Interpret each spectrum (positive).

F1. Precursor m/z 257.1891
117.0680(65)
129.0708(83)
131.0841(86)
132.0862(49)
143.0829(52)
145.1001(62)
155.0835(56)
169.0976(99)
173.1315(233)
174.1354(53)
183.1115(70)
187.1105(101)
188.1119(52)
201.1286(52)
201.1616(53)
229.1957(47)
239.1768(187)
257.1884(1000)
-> Best ion formula, uncertain: C18H25O+. Estimated probability 0.81. RT 4.7 min.
Structure candidates for C18H24O [M+H]+, most likely first: CC(=O)c1c2c(cc3c1CCC3(C)C)C(C)(C)CC2 (18%) | CC(C)c1ccc2c(c1)CCC1C(=O)CCCC21C (11%) | CC(=O)c1c2c(cc3c1C(C)(C)CC3)C(C)(C)CC2 (10%) | none of these (61%)
Peak formulas, by exact mass: 117.0680 C9H9+ | 129.0708 C10H9+ | 131.0841 C10H11+ | 145.1001 C11H13+ | 173.1315 C13H17+ (C5H8O lost) | 187.1105 C13H15O+ (C5H10 lost) | 201.1286 C14H17O+ (C4H8 lost) | 201.1616 C15H21+ (C3H4O lost) | 229.1957 C17H25+ (CO lost) | 239.1768 C18H23+ (H2O lost) | 257.1884 C18H25O+ precursor

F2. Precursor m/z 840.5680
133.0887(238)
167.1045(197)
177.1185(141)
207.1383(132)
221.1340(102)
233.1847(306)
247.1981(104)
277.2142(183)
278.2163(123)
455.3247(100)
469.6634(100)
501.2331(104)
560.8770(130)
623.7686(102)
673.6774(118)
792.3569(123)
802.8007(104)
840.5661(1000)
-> Best ion formula, uncertain: C42H82NO15+. This spectrum alone may not be enough to confirm it. RT 5.1 min.

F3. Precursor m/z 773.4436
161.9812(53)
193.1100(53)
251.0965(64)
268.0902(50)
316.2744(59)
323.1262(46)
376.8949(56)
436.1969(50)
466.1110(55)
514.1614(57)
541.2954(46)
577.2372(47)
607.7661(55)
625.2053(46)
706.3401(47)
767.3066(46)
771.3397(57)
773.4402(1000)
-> Best ion formula, uncertain: C41H66NaO12+. This scan alone may not settle the call. RT 5.2 min.

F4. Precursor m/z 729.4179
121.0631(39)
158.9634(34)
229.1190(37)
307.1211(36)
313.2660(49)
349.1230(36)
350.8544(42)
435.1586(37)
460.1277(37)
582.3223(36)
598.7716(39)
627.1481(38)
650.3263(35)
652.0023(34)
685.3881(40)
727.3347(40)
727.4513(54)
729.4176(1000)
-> Best ion formula, uncertain: C36H66KO12+. Another ion of the same compound would help confirm this. RT 5.3 min.

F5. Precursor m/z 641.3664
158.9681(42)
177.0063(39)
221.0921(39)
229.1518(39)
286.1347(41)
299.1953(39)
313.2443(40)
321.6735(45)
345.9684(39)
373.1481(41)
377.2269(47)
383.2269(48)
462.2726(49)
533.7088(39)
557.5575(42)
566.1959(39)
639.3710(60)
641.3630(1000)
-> The ion is C32H58KO10+. Another ion of the same compound would help confirm this. RT 5.3 min.

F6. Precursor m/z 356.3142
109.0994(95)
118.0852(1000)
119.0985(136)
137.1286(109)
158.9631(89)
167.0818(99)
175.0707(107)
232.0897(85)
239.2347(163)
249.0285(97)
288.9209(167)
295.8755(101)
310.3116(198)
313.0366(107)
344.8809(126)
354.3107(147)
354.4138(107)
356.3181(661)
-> [M+H]+ of C21H41NO3; a weak lead is N-Palmitoyl valine, CCCCCCCCCCCCCCCC(=O)NC(C(=O)O)C(C)C or something close to it. Class: Carboxylic acids and derivatives. Estimated probability 0.54. RT 8.3 min.
Peak formulas, by exact mass: 109.0994 C8H13+ | 118.0852 C5H12NO2+ | 239.2347 C16H31O+ | 310.3116 C20H40NO+ (CH2O2 lost) | 356.3181 C21H42NO3+ precursor

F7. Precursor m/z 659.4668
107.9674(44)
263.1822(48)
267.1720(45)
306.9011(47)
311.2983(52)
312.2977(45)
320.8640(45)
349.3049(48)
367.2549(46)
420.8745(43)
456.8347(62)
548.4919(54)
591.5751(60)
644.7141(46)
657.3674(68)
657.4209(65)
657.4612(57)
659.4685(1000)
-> Best ion formula, uncertain: C34H68NaO10+. Another ion of the same compound would help confirm this. RT 9.6 min.

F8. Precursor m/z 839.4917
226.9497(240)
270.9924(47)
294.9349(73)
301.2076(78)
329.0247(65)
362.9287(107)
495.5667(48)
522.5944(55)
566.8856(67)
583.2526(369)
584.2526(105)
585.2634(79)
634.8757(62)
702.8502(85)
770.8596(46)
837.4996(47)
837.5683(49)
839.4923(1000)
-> Best ion formula, uncertain: C46H72NaO12+. RT 11.2 min.

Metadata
Organism or sample type: Cyanobacteria
Acquired on: maXis
Preparation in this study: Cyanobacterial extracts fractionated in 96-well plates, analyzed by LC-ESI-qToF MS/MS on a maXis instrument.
Method: LC-ESI-qToF MS/MS, maXis
Project: Cyanobacteria
